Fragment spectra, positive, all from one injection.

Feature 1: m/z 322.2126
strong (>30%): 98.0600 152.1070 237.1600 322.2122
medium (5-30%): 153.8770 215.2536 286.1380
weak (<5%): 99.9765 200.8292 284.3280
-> C17H28N3O3+; most likely C17H27N3O3 as [M+H]+. No structure assigned. It comes off at 2.5 min.
Peak assignments: 98.0600: C5H8NO+; 152.1070: C9H14NO+; 237.1600: C13H21N2O2+ loss of C4H7NO; 322.2122: precursor

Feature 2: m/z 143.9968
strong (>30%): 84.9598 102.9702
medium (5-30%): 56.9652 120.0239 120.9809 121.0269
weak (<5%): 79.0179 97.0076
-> Likely calcium adduct ion: CaC4H5N2Na+. It comes off at 3.9 min.

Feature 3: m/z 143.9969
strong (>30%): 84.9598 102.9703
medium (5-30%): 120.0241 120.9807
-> Likely calcium adduct ion: CaC4H5N2Na+. It comes off at 3.5 min.

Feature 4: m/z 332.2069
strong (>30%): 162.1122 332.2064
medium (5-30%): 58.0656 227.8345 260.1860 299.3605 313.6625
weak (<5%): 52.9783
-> Tentative formulas, best first: C16H30NO6+ (64% of fragment height). Assuming C16H30NO6+: peaks explained: 260.1860 C13H26NO4+, 162.1122 C7H16NO3+, 58.0656 C3H8N+. It comes off at 2.7 min.

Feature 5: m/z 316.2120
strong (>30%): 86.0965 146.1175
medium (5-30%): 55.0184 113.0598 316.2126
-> C16H30NO5+; most likely C16H29NO5 as [M+H]+. No structure assigned. This scan alone may not settle the call. It comes off at 3.1 min.
Candidates for C16H29NO5 [M+H]+, with the chance of each: CC(C)CC(NC(=O)CCCCCCCCC(=O)O)C(=O)O (in silico), p=0.08; CCC(C)C(NC(=O)CCCCCCCCC(=O)O)C(=O)O (in silico), p=0.04; other, p=0.88
Peak assignments: 55.0184: C3H3O+; 86.0965: C5H12N+; 113.0598: C6H9O2+; 146.1175: C7H16NO2+; 316.2126: precursor

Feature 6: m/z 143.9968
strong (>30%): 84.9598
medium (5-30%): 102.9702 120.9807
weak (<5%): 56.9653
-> Likely inorganic or metal-containing ion. It comes off at 3.1 min.

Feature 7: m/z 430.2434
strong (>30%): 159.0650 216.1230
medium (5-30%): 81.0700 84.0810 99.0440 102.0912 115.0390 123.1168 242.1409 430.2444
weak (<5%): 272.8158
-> Likely COC(=O)CCC(=O)OCCN1C(C)(C)CC(OC(=O)CCC(=O)OC)CC1(C)C (C21H35NO8, [M+H]+). It comes off at 3.1 min.
Candidates for C21H35NO8 [M+H]+, with the chance of each: COC(=O)CCC(=O)OCCN1C(C)(C)CC(OC(=O)CCC(=O)OC)CC1(C)C, p=0.77; other, p=0.23
Peak assignments: 81.0700: C6H9+; 84.0810: C5H10N+ tetrahydropyridinium (piperidine type); 99.0440: C5H7O2+; 102.0912: C5H12NO+; 115.0390: C5H7O3+; 123.1168: C9H15+; 159.0650: C7H11O4+; 216.1230: C10H18NO4+; 430.2444: precursor

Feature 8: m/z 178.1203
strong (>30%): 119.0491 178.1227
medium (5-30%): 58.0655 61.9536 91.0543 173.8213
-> C11H16NO+; most likely C11H15NO as [M+H]+. No structure assigned. It comes off at 3.4 min.
Peak assignments: 58.0655: C3H8N+; 91.0543: C7H7+ loss of C4H9NO; 119.0491: C8H7O+ loss of C3H9N; 178.1227: precursor

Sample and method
Source given for the study: environmental samples
Instrument: Q Exactive
Method: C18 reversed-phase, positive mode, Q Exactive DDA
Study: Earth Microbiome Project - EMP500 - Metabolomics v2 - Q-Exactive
